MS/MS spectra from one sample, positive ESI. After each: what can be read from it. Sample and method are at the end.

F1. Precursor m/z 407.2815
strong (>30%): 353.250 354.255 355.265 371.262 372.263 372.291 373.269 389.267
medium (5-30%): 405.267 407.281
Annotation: C24H39O5+; most likely C24H38O5 as [M+H]+. No structure assigned. Likely class: Steroids and steroid derivatives. Confidence 0.74. Eluted at 312 s.
Candidates for C24H38O5 [M+H]+, with the chance of each: 3-Dehydrocholic acid, CC(CCC(=O)O)C1CCC2C3C(O)CC4CC(=O)CCC4(C)C3CC(O)C12C (23%); not listed (77%)
Fragment ions: 407.281: C24H39O5+ (precursor); 389.267: C24H37O4+ loss of H2O; 371.262: C24H35O3+ loss of 2 H2O; 353.250: C24H33O2+ loss of 3 H2O

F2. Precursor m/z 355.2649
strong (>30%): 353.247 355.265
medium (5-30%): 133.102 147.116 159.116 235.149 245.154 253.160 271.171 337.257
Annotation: The ion is C24H35O2+. Likely class: Steroids and steroid derivatives. Possibly formed in the source. Confidence 1.00. Eluted at 324 s.
Fragment ions: 355.265: C24H35O2+ (precursor); 337.257: C24H33O+ loss of H2O; 271.171: C18H23O2+ loss of C6H12; 253.160: C18H21O+ loss of C6H14O; 245.154: C16H21O2+ loss of C8H14; 159.116: C12H15+ loss of C12H20O2; 147.116: C11H15+; 133.102: C10H13+

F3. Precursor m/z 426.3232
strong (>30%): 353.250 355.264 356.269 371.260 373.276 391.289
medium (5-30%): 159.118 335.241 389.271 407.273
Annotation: C24H44NO5+; most likely C24H40O5 as [M+NH4]+. No structure assigned. Likely class: Steroids and steroid derivatives. Confidence 0.95. Eluted at 326 s.
Candidates for C24H40O5 [M+NH4]+, with the chance of each: Muricholic acid, CC(CCC(=O)O)C1CCC2C3C(O)C(O)C4CC(O)CCC4(C)C3CCC12C (13%); 3alpha,11beta,12beta-Trihydroxy-5beta-cholan-24-oic Acid, CC(CCC(=O)O)C1CCC2C3CCC4CC(O)CCC4(C)C3C(O)C(O)C12C (5%); 3a,4b,12a-Trihydroxy-5b-cholanoic acid, CC(CCC(=O)O)C1CCC2C3CCC4C(O)C(O)CCC4(C)C3CC(O)C12C (4%); avicholic acid, CC(CCC(=O)O)C1C(O)CC2C3C(O)CC4CC(O)CCC4(C)C3CCC21C (4%); 1beta,3alpha,7alpha-Trihydroxy-5beta-cholan-24-oic Acid, CC(CCC(=O)O)C1CCC2C3C(O)CC4CC(O)CC(O)C4(C)C3CCC12C (4%); not listed (70%)
Fragment ions: 391.289: C24H39O4+ loss of H2O + NH3; 373.276: C24H37O3+ loss of 2 H2O + NH3; 355.264: C24H35O2+ loss of H9NO3; 159.118: C12H15+

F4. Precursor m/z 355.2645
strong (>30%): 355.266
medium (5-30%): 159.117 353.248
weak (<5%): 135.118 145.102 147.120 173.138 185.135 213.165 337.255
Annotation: Best ion formula, uncertain: C24H35O2+. Possibly formed in the source. Confidence 0.89. Eluted at 327 s.
Fragment ions: 355.266: C24H35O2+ (precursor); 337.255: C24H33O+ loss of H2O; 213.165: C16H21+ loss of C8H14O2; 185.135: C14H17+ loss of C10H18O2; 159.117: C12H15+ loss of C12H20O2; 145.102: C11H13+; 135.118: C10H15+

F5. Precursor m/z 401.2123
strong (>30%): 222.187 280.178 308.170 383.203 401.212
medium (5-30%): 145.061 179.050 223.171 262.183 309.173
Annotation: C19H33N2O5S+; most likely C19H32N2O5S as [M+H]+. No structure assigned. Confidence 0.79. Eluted at 327 s.
Fragment ions: 401.212: C19H33N2O5S+ (precursor); 383.203: C19H31N2O4S+ loss of H2O; 308.170: C17H26NO2S+ loss of C2H7NO3; 223.171: C14H23O2+ loss of C5H10N2O3S; 222.187: C14H24NO+ loss of C5H9NO4S; 145.061: C5H9N2O3+

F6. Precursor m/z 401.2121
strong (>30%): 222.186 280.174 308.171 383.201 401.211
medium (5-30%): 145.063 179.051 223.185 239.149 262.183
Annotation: C19H33N2O5S+; most likely C19H32N2O5S as [M+H]+. No structure assigned. Confidence 0.78. Eluted at 331 s.
Fragment ions: 401.211: C19H33N2O5S+ (precursor); 383.201: C19H31N2O4S+ loss of H2O; 308.171: C17H26NO2S+ loss of C2H7NO3; 280.174: C16H26NOS+ loss of C3H7NO4; 239.149: C14H23OS+ loss of C5H10N2O4; 222.186: C14H24NO+ loss of C5H9NO4S; 145.063: C5H9N2O3+

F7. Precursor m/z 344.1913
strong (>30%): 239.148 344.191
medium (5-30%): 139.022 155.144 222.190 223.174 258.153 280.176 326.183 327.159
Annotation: C17H30NO4S+; most likely C17H29NO4S as [M+H]+. No structure assigned. Confidence 0.76. Eluted at 333 s.
Fragment ions: 344.191: C17H30NO4S+ (precursor); 326.183: C17H28NO3S+ loss of H2O; 280.176: C16H26NOS+ loss of CH2O2 + H2O; 258.153: C13H24NO2S+ loss of C4H6O2; 239.148: C14H23OS+ loss of C3H7NO3; 155.144: C10H19O+ loss of C7H11NO3S; 139.022: C7H7OS+

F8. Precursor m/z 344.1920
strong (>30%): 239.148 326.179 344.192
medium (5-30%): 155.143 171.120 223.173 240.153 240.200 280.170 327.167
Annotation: C17H30NO4S+; most likely C17H29NO4S as [M+H]+. No structure assigned. A better scan would help confirm this. Confidence 0.76. Eluted at 334 s.
Fragment ions: 344.192: C17H30NO4S+ (precursor); 327.167: C17H27O4S+ loss of NH3; 326.179: C17H28NO3S+ loss of H2O; 239.148: C14H23OS+ loss of C3H7NO3; 171.120: C10H19S+ loss of C7H11NO4; 155.143: C10H19O+ loss of C7H11NO3S

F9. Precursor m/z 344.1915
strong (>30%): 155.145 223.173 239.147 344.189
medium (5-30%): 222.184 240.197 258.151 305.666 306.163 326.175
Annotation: C17H30NO4S+; most likely C17H29NO4S as [M+H]+. No structure assigned. A better scan would help confirm this. Confidence 0.76. Eluted at 335 s.
Fragment ions: 344.189: C17H30NO4S+ (precursor); 240.197: C14H26NO2+ loss of C3H4O2S; 239.147: C14H23OS+ loss of C3H7NO3; 222.184: C14H24NO+ loss of C3H6O3S; 155.145: C10H19O+ loss of C7H11NO3S

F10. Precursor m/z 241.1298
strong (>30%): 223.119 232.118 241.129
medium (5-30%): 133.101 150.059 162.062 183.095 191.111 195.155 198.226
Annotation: Precursor loses H2O to 223.119. Formula: undetermined. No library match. Eluted at 336 s.

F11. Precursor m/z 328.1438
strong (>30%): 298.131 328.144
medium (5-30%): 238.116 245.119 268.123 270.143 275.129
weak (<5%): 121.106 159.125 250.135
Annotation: Precursor loses CH2O to 298.131, C2H4O2 to 268.123. Formula: undetermined. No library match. Eluted at 336 s.

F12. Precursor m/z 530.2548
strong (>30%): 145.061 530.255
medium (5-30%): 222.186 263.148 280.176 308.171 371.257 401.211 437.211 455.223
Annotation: Precursor loses C2H5NO2 to 455.223, C5H7NO3 to 401.211. Formula: undetermined. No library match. Eluted at 340 s.

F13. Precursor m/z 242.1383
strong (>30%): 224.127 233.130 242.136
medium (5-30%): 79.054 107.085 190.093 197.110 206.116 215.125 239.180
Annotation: Precursor loses H2O to 224.127, 2 H2O to 206.116. Formula: undetermined. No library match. Eluted at 353 s.

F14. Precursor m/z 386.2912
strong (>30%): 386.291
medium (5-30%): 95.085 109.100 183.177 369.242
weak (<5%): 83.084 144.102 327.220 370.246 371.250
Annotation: Best ion formula, uncertain: C21H40NO5+. A better scan would help confirm this. Eluted at 356 s.

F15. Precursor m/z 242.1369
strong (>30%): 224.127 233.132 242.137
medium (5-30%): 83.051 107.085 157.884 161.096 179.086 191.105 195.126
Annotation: Precursor loses H2O to 224.127. Small ions: 83.051 C5H7O+. Formula: undetermined. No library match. Eluted at 356 s.

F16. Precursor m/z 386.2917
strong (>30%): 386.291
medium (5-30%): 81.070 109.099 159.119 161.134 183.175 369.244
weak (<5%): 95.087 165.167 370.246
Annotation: The ion is C21H40NO5+. A better scan would help confirm this. Eluted at 358 s.

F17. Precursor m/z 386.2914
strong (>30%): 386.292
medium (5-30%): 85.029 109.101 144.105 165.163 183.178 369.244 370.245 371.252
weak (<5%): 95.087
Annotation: Best ion formula, uncertain: C21H40NO5+. Eluted at 359 s.

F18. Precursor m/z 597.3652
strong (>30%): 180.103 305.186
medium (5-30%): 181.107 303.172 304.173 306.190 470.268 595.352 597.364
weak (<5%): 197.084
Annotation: Likely Stercobilinogen, CCC1C(=O)NC(Cc2[nH]c(Cc3[nH]c(CC4NC(=O)C(C)C4CC)c(C)c3CCC(=O)O)c(CCC(=O)O)c2C)C1C (C33H48N4O6, [M+H]+). Likely class: Tetrapyrroles and derivatives. Confidence 0.71. Eluted at 360 s.
Candidates for C33H48N4O6 [M+H]+, with the chance of each: Stercobilinogen, CCC1C(=O)NC(Cc2[nH]c(Cc3[nH]c(CC4NC(=O)C(C)C4CC)c(C)c3CCC(=O)O)c(CCC(=O)O)c2C)C1C (71%); not listed (29%)
Fragment ions: 597.364: C33H49N4O6+ (precursor); 180.103: C10H14NO2+

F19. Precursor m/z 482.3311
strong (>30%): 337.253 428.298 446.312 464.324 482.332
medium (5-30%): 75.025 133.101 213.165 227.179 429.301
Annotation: Tentatively CSCCNC(=O)CCC(C)C1CCC2C3C(O)CC4CC(O)CCC4(C)C3CC(O)C12C or a related isomer (C27H47NO4S, [M+H]+). Likely class: Steroids and steroid derivatives. Confidence 0.52. Eluted at 361 s.
Candidates for C27H47NO4S [M+H]+, with the chance of each: CSCCNC(=O)CCC(C)C1CCC2C3C(O)CC4CC(O)CCC4(C)C3CC(O)C12C (41%); CSCCNC(=O)CCC(C)C1CCC2C3C(O)C(O)C4CC(O)CCC4(C)C3CCC12C (12%); not listed (47%)
Fragment ions: 482.332: C27H48NO4S+ (precursor); 464.324: C27H46NO3S+ loss of H2O; 446.312: C27H44NO2S+ loss of 2 H2O; 428.298: C27H42NOS+ loss of 3 H2O; 337.253: C24H33O+ loss of C3H15NO3S; 227.179: C17H23+; 213.165: C16H21+; 133.101: C10H13+; 75.025: C3H7S+

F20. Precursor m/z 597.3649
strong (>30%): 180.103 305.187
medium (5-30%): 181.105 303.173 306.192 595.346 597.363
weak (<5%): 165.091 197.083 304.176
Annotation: Likely Stercobilinogen, CCC1C(=O)NC(Cc2[nH]c(Cc3[nH]c(CC4NC(=O)C(C)C4CC)c(C)c3CCC(=O)O)c(CCC(=O)O)c2C)C1C (C33H48N4O6, [M+H]+). Likely class: Tetrapyrroles and derivatives. Confidence 0.72. Eluted at 361 s.
Candidates for C33H48N4O6 [M+H]+, with the chance of each: Stercobilinogen, CCC1C(=O)NC(Cc2[nH]c(Cc3[nH]c(CC4NC(=O)C(C)C4CC)c(C)c3CCC(=O)O)c(CCC(=O)O)c2C)C1C (72%); not listed (28%)
Fragment ions: 597.363: C33H49N4O6+ (precursor); 305.187: C17H25N2O3+; 180.103: C10H14NO2+

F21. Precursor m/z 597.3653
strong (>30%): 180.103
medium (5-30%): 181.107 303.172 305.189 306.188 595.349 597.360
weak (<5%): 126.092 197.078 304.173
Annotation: Likely Stercobilinogen, CCC1C(=O)NC(Cc2[nH]c(Cc3[nH]c(CC4NC(=O)C(C)C4CC)c(C)c3CCC(=O)O)c(CCC(=O)O)c2C)C1C (C33H48N4O6, [M+H]+). Likely class: Tetrapyrroles and derivatives. Confidence 0.71. Eluted at 362 s.
Candidates for C33H48N4O6 [M+H]+, with the chance of each: Stercobilinogen, CCC1C(=O)NC(Cc2[nH]c(Cc3[nH]c(CC4NC(=O)C(C)C4CC)c(C)c3CCC(=O)O)c(CCC(=O)O)c2C)C1C (71%); not listed (29%)
Fragment ions: 597.360: C33H49N4O6+ (precursor); 306.188: C21H24NO+; 180.103: C10H14NO2+

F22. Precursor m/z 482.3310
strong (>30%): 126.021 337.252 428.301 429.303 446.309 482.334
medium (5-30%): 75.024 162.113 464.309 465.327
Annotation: Tentatively CSCCNC(=O)CCC(C)C1CCC2C3C(O)CC4CC(O)CCC4(C)C3CC(O)C12C or a related isomer (C27H47NO4S, [M+H]+). Likely class: Steroids and steroid derivatives. A better scan would help confirm this. Confidence 0.52. Eluted at 363 s.
Candidates for C27H47NO4S [M+H]+, with the chance of each: CSCCNC(=O)CCC(C)C1CCC2C3C(O)CC4CC(O)CCC4(C)C3CC(O)C12C (37%); CSCCNC(=O)CCC(C)C1CCC2C3C(O)C(O)C4CC(O)CCC4(C)C3CCC12C (11%); not listed (52%)
Fragment ions: 446.309: C27H44NO2S+ loss of 2 H2O; 428.301: C27H42NOS+ loss of 3 H2O; 337.252: C24H33O+ loss of C3H15NO3S; 162.113: C7H16NO3+; 126.021: C2H8NO3S+

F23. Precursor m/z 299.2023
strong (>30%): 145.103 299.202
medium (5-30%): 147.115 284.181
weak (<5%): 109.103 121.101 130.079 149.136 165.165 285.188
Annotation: Best ion formula, uncertain: C20H27O2+. Confidence 0.65. Eluted at 365 s.
Fragment ions: 299.202: C20H27O2+ (precursor); 285.188: C19H25O2+ loss of CH2; 165.165: C12H21+ loss of C8H6O2; 145.103: C11H13+ loss of C9H14O2; 121.101: C9H13+ loss of C11H14O2; 109.103: C8H13+ loss of C12H14O2

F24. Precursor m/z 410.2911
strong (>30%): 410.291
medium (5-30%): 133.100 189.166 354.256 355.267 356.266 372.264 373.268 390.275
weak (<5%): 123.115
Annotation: The ion is C23H40NO5+. A better scan would help confirm this. Eluted at 365 s.

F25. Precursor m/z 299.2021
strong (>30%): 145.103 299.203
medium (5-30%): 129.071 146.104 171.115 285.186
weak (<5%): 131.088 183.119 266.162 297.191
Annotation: Best ion formula, uncertain: C20H27O2+. Confidence 0.69. Eluted at 366 s.
Fragment ions: 299.203: C20H27O2+ (precursor); 285.186: C19H25O2+ loss of CH2; 183.119: C14H15+ loss of C6H12O2; 145.103: C11H13+ loss of C9H14O2; 129.071: C10H9+ loss of C10H18O2

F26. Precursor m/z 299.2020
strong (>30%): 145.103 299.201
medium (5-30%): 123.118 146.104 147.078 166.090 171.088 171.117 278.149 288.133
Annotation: Best ion formula, uncertain: C20H27O2+. Confidence 0.79. Eluted at 368 s.
Fragment ions: 299.201: C20H27O2+ (precursor); 171.117: C13H15+ loss of C7H12O2; 145.103: C11H13+ loss of C9H14O2; 123.118: C9H15+ loss of C11H12O2

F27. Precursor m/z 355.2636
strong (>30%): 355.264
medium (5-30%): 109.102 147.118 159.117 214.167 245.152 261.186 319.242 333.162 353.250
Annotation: Best ion formula, uncertain: C24H35O2+. Eluted at 369 s.

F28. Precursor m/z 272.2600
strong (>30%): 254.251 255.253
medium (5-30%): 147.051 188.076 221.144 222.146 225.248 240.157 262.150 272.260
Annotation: Best ion formula, uncertain: C16H34NO2+. Confidence 0.80. Eluted at 371 s.
Fragment ions: 272.260: C16H34NO2+ (precursor); 254.251: C16H32NO+ loss of H2O

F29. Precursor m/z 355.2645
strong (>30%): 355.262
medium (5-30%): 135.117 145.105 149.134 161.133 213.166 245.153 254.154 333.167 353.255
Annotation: Best ion formula, uncertain: C24H35O2+. Confidence 0.80. Eluted at 371 s.
Fragment ions: 355.262: C24H35O2+ (precursor); 245.153: C16H21O2+ loss of C8H14; 213.166: C16H21+ loss of C8H14O2; 161.133: C12H17+ loss of C12H18O2; 149.134: C11H17+; 135.117: C10H15+

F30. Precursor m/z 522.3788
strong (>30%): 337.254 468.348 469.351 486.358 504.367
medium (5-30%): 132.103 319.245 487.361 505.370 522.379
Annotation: Likely Leucocholic acid, CC(C)CC(NC(=O)CCC(C)C1CCC2C3C(O)CC4CC(O)CCC4(C)C3CC(O)C12C)C(=O)O or a close isomer (C30H51NO6, [M+H]+). Likely class: Steroids and steroid derivatives. Confidence 0.88. Eluted at 372 s.
Candidates for C30H51NO6 [M+H]+, with the chance of each: Leucocholic acid, CC(C)CC(NC(=O)CCC(C)C1CCC2C3C(O)CC4CC(O)CCC4(C)C3CC(O)C12C)C(=O)O (32%); Ile-CA, CCC(C)C(NC(=O)CCC(C)C1CCC2C3C(O)CC4CC(O)CCC4(C)C3CC(O)C12C)C(=O)O (9%); CC(CCC(=O)NCCCCCC(=O)O)C1CCC2C3C(O)CC4CC(O)CCC4(C)C3CC(O)C12C (7%); not listed (52%)
Fragment ions: 522.379: C30H52NO6+ (precursor); 504.367: C30H50NO5+ loss of H2O; 486.358: C30H48NO4+ loss of 2 H2O; 468.348: C30H46NO3+ loss of 3 H2O; 132.103: C6H14NO2+

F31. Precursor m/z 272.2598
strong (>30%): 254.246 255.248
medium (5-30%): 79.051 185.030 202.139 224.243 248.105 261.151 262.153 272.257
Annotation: Best ion formula, uncertain: C16H34NO2+. Some main peaks are unassigned, so the spectrum may be mixed. Eluted at 373 s.

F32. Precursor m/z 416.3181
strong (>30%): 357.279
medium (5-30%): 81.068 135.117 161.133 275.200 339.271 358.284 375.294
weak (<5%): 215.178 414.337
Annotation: Best ion formula, uncertain: C26H42NO3+. A better scan would help confirm this. Confidence 0.83. Eluted at 374 s.
Fragment ions: 375.294: C24H39O3+ loss of C2H3N; 357.279: C24H37O2+ loss of C2H5NO; 339.271: C24H35O+ loss of C2H7NO2; 275.200: C18H27O2+ loss of C8H15NO; 215.178: C16H23+; 161.133: C12H17+; 135.117: C10H15+

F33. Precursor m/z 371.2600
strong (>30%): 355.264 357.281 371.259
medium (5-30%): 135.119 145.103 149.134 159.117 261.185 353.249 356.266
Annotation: Best ion formula, uncertain: C24H35O3+. Eluted at 374 s.

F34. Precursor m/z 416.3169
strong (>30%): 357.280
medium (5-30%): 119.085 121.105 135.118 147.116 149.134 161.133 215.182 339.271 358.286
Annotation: The ion is C26H42NO3+. Likely class: Steroids and steroid derivatives. A better scan would help confirm this. Confidence 0.94. Eluted at 375 s.
Fragment ions: 357.280: C24H37O2+ loss of C2H5NO; 339.271: C24H35O+ loss of C2H7NO2; 215.182: C16H23+; 161.133: C12H17+; 149.134: C11H17+; 147.116: C11H15+; 135.118: C10H15+; 119.085: C9H11+

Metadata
Organism or sample type: Mus musculus
Mass spectrometer: maXis
Preparation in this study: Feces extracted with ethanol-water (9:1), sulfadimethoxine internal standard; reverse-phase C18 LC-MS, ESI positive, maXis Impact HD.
Sample: health: SI, NASH, obese; method: reverse phase C18, ESI positive, maXis Impact HD; treatment: high-fat diet; time: 11 months; material: feces; extract: ethanol-water (9:1); antibiotics: none; strain: C57Bl/6
Project: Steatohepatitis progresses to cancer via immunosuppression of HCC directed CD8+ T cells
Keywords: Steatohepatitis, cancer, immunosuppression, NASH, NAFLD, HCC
